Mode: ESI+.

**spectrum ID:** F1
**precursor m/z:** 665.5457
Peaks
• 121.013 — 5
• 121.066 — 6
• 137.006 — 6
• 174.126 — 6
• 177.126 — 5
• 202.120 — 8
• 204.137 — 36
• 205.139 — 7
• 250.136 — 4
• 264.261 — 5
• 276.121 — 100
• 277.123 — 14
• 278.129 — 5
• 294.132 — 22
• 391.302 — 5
Best ion formula, uncertain: C39H73N2O6+. It comes off at 623 s.

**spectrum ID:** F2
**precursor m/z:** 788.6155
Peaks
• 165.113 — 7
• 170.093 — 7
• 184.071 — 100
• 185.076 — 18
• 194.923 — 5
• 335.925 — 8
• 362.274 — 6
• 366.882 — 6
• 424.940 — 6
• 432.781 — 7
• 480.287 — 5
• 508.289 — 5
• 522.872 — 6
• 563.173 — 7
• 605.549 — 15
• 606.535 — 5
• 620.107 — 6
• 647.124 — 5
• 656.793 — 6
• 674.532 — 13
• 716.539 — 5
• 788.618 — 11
The ion is C44H87NO8P+. It comes off at 799 s.

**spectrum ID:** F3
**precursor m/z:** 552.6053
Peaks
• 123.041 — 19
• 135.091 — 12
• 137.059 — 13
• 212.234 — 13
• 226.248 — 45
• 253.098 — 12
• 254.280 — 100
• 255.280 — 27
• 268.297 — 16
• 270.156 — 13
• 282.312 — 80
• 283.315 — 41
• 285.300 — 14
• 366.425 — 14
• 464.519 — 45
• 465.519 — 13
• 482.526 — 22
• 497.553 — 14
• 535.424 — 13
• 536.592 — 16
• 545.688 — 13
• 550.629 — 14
Best ion formula, uncertain: C37H78NO+. This scan alone may not settle the call. Some main peaks are unassigned, so the spectrum may be mixed. It comes off at 716 s.

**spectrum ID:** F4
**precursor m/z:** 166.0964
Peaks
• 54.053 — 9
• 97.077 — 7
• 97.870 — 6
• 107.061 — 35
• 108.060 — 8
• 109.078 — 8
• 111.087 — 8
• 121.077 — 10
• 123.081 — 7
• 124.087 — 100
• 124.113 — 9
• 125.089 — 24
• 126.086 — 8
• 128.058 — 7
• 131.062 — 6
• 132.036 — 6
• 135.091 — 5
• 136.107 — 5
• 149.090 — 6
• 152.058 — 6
Likely formula C8H11N3O ([M+H]+, ion C8H12N3O+). This scan alone may not settle the call. It comes off at 615 s.
Fragment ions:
- 124.087: C6H10N3+ (loss of C2H2O)
- 121.077: C7H9N2+ (loss of CH3NO)

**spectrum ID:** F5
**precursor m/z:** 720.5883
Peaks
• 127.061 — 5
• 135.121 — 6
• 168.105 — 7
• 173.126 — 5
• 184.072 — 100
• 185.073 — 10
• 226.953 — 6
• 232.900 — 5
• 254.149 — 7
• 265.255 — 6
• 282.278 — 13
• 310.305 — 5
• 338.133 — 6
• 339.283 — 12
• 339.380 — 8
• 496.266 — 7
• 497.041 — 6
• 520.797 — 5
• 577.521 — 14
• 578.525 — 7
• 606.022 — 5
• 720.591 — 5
The ion is C40H83NO7P+. It comes off at 792 s.

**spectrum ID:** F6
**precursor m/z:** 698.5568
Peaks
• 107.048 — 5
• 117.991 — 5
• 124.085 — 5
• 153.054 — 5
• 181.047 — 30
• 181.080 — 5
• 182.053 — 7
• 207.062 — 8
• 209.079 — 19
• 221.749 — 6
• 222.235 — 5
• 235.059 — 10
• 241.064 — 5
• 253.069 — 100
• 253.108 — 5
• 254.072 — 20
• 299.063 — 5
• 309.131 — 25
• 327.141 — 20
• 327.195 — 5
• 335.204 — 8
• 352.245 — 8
Best ion formula, uncertain: C40H76NO8+. It comes off at 647 s.

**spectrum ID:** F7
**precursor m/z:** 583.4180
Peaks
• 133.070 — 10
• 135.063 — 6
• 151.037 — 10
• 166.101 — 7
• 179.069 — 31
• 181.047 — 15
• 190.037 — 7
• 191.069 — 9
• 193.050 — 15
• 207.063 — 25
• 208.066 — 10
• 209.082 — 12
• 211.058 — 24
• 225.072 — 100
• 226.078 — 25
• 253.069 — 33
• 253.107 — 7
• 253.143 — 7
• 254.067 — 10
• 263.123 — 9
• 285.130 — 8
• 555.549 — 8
Best ion formula, uncertain: C33H59O8+. Another ion of the same compound would help confirm this. It comes off at 558 s.

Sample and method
Instrument: maXis
Sample: run type: blank
Title: Rapid Response CF94
